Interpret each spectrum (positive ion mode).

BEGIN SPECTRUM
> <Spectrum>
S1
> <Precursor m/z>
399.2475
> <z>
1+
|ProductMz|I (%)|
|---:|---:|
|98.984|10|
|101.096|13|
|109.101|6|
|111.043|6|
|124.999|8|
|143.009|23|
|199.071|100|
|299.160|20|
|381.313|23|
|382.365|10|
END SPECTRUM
[M+H]+ of C18H39O7P; probably Tri(butoxyethyl)phosphate, CCCCOCCOP(=O)(OCCOCCCC)OCCOCCCC or a near isomer. Likely class: Organic phosphoric acids and derivatives. (p = 0.87). Eluted at 29.6 min.
Ranked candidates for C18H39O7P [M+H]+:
Tri(butoxyethyl)phosphate, CCCCOCCOP(=O)(OCCOCCCC)OCCOCCCC (0.44)
something else (0.56)
Fragment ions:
299.160 C12H28O6P+
199.071 C6H16O5P+
143.009 C2H8O5P+
124.999 C2H6O4P+
111.043 C6H7O2+
109.101 C8H13+
101.096 C6H13O+
98.984 H4O4P+

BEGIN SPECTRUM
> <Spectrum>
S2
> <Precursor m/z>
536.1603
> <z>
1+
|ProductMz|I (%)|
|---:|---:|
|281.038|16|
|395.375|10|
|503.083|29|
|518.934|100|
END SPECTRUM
Reads as siloxane background ion. This scan alone may not settle the call. (p = 0.93). Eluted at 29.4 min.

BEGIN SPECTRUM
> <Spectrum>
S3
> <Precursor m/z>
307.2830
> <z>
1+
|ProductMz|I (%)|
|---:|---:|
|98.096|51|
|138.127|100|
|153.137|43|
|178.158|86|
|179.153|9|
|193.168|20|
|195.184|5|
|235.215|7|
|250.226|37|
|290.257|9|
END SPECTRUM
Tentatively CCC1CC(=NN=C2CC(C)(C)NC(C)(C)C2)CC(C)(C)N1 or a related isomer (C18H34N4, [M+H]+). (p = 0.51). Eluted at 29.6 min.
Ranked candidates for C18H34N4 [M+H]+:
CC1(C)CC(=NN=C2CC(C)(C)NC(C)(C)C2)CC(C)(C)N1 (0.22)
CCC1CC(=NN=C2CC(C)(C)NC(C)(C)C2)CC(C)(C)N1 (0.09)
something else (0.69)
Fragment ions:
290.257 C18H32N3+ (NH3 lost)
250.226 C15H28N3+ (C3H7N lost)
235.215 C15H27N2+ (C3H8N2 lost)
195.184 C12H23N2+
193.168 C12H21N2+
179.153 C11H19N2+
178.158 C12H20N+
153.137 C9H17N2+
138.127 C9H16N+
98.096 C6H12N+

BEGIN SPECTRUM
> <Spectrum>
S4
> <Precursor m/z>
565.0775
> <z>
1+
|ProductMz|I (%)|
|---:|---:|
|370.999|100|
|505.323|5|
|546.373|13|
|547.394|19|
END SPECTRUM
Tentatively dTDP-D-glucose, Cc1cn(C2CC(O)C(COP(=O)(O)OP(=O)(O)OC3OC(CO)C(O)C(O)C3O)O2)c(=O)[nH]c1=O or a related isomer (C16H26N2O16P2, [M+H]+). (p = 0.64). Eluted at 29.1 min.
Ranked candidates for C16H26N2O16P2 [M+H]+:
dTDP-D-glucose, Cc1cn(C2CC(O)C(COP(=O)(O)OP(=O)(O)OC3OC(CO)C(O)C(O)C3O)O2)c(=O)[nH]c1=O (0.64)
something else (0.36)
Fragment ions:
370.999 C10H12O13P+

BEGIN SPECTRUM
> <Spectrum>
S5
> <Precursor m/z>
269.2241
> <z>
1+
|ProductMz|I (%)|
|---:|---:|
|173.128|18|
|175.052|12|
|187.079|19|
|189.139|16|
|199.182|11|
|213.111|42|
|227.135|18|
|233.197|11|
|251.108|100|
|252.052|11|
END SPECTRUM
Unassigned. Eluted at 29.2 min.

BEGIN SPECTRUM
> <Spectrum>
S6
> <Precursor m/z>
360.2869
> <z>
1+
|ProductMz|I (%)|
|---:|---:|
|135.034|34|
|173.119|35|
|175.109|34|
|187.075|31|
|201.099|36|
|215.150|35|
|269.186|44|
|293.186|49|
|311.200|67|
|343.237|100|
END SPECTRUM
Ion formula probably C23H38NO2+. Another ion of the same compound would help confirm this. Some main peaks are unassigned, so the spectrum may be mixed. Eluted at 29.7 min.

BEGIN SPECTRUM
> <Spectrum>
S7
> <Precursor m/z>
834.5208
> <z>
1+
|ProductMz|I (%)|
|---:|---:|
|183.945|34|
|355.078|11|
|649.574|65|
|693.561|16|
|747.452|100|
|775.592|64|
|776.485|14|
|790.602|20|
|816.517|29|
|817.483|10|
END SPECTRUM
Ion formula probably C46H77NO10P+. Another ion of the same compound would help confirm this. Eluted at 29.6 min.

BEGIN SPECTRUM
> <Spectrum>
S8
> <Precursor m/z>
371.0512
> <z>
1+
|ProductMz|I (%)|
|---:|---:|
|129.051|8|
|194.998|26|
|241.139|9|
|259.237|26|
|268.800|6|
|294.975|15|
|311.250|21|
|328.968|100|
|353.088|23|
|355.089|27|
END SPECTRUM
Reads as metal adduct ion. This scan alone may not settle the call. (p = 0.75). Eluted at 29.3 min.

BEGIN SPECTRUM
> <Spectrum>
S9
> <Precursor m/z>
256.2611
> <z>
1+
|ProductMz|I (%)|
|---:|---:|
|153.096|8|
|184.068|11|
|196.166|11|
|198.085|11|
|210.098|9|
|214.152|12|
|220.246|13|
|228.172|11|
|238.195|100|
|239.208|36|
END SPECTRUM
Ion formula probably C16H34NO+. Some main peaks are unassigned, so the spectrum may be mixed. Eluted at 29.5 min.

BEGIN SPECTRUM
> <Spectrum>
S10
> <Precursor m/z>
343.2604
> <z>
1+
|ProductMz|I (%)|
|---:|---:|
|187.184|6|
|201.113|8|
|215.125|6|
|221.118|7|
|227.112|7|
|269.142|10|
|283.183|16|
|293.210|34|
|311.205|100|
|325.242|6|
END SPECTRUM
Composition C23H35O2+; not identified further. This scan alone may not settle the call. Some main peaks are unassigned, so the spectrum may be mixed. Eluted at 29.7 min.

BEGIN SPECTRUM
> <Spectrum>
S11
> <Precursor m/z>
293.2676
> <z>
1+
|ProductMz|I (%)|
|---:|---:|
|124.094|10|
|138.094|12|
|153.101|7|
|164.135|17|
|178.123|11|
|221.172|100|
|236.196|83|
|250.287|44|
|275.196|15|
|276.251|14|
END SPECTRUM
Composition C17H33N4+; not identified further. This scan alone may not settle the call. Some main peaks are unassigned, so the spectrum may be mixed. Eluted at 29.2 min.

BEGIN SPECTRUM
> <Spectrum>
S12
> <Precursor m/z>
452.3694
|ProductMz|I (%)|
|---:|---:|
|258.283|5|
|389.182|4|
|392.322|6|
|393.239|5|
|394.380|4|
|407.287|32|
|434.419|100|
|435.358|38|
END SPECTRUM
Ion formula probably C27H50NO4+. Another ion of the same compound would help confirm this. Some main peaks are unassigned, so the spectrum may be mixed. Eluted at 29.3 min.

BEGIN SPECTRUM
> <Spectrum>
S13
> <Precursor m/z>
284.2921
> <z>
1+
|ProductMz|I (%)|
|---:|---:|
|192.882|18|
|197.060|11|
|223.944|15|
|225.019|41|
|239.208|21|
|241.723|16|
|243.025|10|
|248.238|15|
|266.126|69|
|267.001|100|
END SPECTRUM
Ion formula probably C18H38NO+. Some main peaks are unassigned, so the spectrum may be mixed. Eluted at 29.1 min.

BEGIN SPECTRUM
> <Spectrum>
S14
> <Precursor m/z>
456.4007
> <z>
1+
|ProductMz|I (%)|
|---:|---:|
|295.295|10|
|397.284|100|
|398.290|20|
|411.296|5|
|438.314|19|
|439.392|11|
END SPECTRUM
Ion formula probably C27H54NO4+. Some main peaks are unassigned, so the spectrum may be mixed. Eluted at 29.6 min.

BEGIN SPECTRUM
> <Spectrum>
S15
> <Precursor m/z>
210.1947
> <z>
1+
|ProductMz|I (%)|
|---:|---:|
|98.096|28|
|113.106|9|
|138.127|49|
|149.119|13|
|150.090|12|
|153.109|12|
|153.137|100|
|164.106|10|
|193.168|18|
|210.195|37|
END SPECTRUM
C12H24N3+; most likely C12H23N3 as [M+H]+. No structure assigned. (p = 0.84). Eluted at 30.2 min.
Fragment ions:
210.195 C12H24N3+ precursor
193.168 C12H21N2+ (NH3 lost)
153.137 C9H17N2+ (C3H7N lost)
149.119 C10H15N+•
138.127 C9H16N+ (C3H8N2 lost)
113.106 C6H13N2+ (C6H11N lost)
98.096 C6H12N+

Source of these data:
Sample origin: Mus musculus
Preparation in this study: Modified Folch chloroform-methanol-water extraction; lipid layer in methanol; nanoUPLC HSS T3 column, 90 min gradient; Velos Orbitrap, HCD and CID, positive mode.
Strain: C57BL/6J
Material: lung
Method: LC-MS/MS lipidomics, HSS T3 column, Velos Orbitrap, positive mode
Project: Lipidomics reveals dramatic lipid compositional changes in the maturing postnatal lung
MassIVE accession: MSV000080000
